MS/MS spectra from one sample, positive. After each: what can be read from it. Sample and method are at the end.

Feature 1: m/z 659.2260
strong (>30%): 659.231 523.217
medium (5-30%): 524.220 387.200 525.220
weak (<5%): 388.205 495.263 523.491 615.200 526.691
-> C32H36N4NaO10+; most likely C32H36N4O10 as [M+Na]+. No structure assigned. Eluted at 1151 s.
Ranked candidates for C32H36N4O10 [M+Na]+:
  Agrobactin, CC1OC(c2cccc(O)c2O)=NC1C(=O)N(CCCCNC(=O)c1cccc(O)c1O)CCCNC(=O)c1cccc(O)c1O 0.48
  none of these 0.52

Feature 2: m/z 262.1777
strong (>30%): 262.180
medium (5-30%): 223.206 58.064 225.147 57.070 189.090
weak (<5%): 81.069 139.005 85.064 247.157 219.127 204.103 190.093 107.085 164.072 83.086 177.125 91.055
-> Ion formula probably C16H24NO2+. Eluted at 1141 s.
Peaks:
  57.070: C4H9+
  58.064: C3H8N+
  81.069: C6H9+ (C10H15NO2 lost)
  83.086: C6H11+ (C10H13NO2 lost)
  85.064: C5H9O+ (C11H15NO lost)
  91.055: C7H7+ (C9H17NO2 lost)
  107.085: C8H11+ (C8H13NO2 lost)
  189.090: C12H13O2+ (C4H11N lost)
  204.103: C12H14NO2+ (C4H10 lost)
  247.157: C15H21NO2+•
  262.180: C16H24NO2+ (precursor)

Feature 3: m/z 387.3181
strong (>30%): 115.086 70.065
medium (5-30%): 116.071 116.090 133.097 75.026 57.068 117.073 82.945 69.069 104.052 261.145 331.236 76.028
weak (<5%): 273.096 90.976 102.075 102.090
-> C21H43N2O4+; most likely C21H42N2O4 as [M+H]+. No structure assigned. Likely class: Carboxylic acids and derivatives. Eluted at 1240 s.
Peaks:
  69.069: C5H9+
  70.065: C4H8N+
  115.086: C5H11N2O+
  116.071: C5H10NO2+
  133.097: C5H13N2O2+

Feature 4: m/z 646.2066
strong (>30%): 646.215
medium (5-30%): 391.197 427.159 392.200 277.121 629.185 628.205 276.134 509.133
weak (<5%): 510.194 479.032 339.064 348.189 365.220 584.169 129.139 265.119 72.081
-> Neutral losses: NH3 to 629.185. Fragments with one fitting formula: 129.139 C7H17N2+, 72.081 C4H10N+. No confident formula. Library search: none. Eluted at 1072 s.

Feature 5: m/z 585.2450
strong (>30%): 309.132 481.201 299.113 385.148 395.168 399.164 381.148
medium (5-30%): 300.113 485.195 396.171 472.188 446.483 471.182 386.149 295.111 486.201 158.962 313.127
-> C26H42NaO13+; most likely C26H42O13 as [M+Na]+. No structure assigned. Likely class: Carboxylic acids and derivatives. A better scan would help confirm this. Eluted at 1316 s.
Peaks:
  299.113: C14H19O7+
  395.168: C18H28NaO8+ (C8H14O5 lost)
  471.182: C20H32NaO11+ (C6H10O2 lost)

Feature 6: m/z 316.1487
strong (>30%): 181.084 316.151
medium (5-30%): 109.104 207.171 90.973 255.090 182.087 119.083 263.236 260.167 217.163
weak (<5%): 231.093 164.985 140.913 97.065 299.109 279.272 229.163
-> Ion formula probably C16H23NNaO4+. Eluted at 1008 s.
Peaks:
  181.084: C8H14NaO3+ (C8H9NO lost)
  316.151: C16H23NNaO4+ (precursor)

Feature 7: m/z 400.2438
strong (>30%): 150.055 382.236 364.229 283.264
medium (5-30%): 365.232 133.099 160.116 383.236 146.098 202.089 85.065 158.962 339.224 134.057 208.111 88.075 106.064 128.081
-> Ion formula probably C24H34NO4+. Eluted at 1365 s.
Peaks:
  85.065: C5H9O+
  106.064: C7H8N+
  150.055: C8H8NO2+
  208.111: C15H14N+ (C9H20O4 lost)
  364.229: C24H30NO2+ (2 H2O lost)
  382.236: C24H32NO3+ (H2O lost)

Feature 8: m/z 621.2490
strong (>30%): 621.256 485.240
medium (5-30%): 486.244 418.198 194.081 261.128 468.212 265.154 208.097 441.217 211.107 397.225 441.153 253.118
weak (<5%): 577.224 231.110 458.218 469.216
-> C32H37N4O9+; most likely C32H36N4O9 as [M+H]+. No structure assigned. Likely class: Benzene and substituted derivatives. Eluted at 1263 s.
Ranked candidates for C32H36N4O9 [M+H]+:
  Parabactin, CC1OC(c2ccccc2O)=NC1C(=O)N(CCCCNC(=O)c1cccc(O)c1O)CCCNC(=O)c1cccc(O)c1O 0.48
  none of these 0.52
Peaks:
  194.081: C10H12NO3+
  208.097: C11H14NO3+
  211.107: C10H15N2O3+
  253.118: C12H17N2O4+
  261.128: C19H17O+
  265.154: C14H21N2O3+
  418.198: C21H28N3O6+
  441.153: C24H25O8+ (C8H12N4O lost)
  441.217: C28H29N2O3+ (C4H8N2O6 lost)
  458.218: C25H32NO7+ (C7H5N3O2 lost)
  468.212: C25H30N3O6+ (C7H7NO3 lost)
  485.240: C25H33N4O6+ (C7H4O3 lost)
  621.256: C32H37N4O9+ (precursor)

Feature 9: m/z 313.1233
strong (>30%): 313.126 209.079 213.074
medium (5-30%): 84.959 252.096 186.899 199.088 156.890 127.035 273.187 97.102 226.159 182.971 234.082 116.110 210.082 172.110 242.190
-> Ion formula probably C13H22NaO7+. Eluted at 972 s.

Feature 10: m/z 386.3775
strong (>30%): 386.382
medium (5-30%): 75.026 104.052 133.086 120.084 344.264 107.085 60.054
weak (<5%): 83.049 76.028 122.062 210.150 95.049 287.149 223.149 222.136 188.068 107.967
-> Fragments with one fitting formula: 133.086 C6H13O3+, 107.085 C8H11+. No confident formula. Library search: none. Eluted at 1227 s.

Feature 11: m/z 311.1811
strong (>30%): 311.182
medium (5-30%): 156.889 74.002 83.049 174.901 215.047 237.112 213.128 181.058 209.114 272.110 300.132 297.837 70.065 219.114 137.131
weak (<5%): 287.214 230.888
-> Fragments with one fitting formula: 83.049 C5H7O+, 70.065 C4H8N+. No confident formula. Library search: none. Eluted at 1122 s.

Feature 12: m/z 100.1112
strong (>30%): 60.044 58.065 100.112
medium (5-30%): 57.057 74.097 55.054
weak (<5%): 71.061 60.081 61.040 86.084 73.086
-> C6H14N+; most likely C6H13N as [M+H]+. No structure assigned. Eluted at 1360 s.

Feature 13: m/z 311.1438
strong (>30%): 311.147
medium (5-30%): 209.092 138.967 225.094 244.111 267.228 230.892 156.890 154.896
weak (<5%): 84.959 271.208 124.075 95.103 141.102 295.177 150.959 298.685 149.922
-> Composition C14H24NaO6+; not identified further. This ion alone may not settle the call. Eluted at 1066 s.

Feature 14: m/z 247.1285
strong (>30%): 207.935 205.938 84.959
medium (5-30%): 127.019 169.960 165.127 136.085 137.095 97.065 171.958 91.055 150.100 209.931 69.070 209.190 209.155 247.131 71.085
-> Composition C13H20NaO3+; not identified further. This ion alone may not settle the call. Some main peaks are unassigned, so the spectrum may be mixed. Eluted at 1120 s.

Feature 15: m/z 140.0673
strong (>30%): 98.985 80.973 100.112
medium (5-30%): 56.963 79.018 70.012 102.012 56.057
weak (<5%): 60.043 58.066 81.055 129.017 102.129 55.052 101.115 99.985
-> No confident formula. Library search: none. Eluted at 1141 s.

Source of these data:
Organism: Streptomyces sp.
Strain: CBMAI 2043
Material: culture broth
Extract: XAD resin adsorption
Study: Endophytic Streptomyces sp. CBMAI 2043
Keywords: Streptomyces, endophytic, Citrus
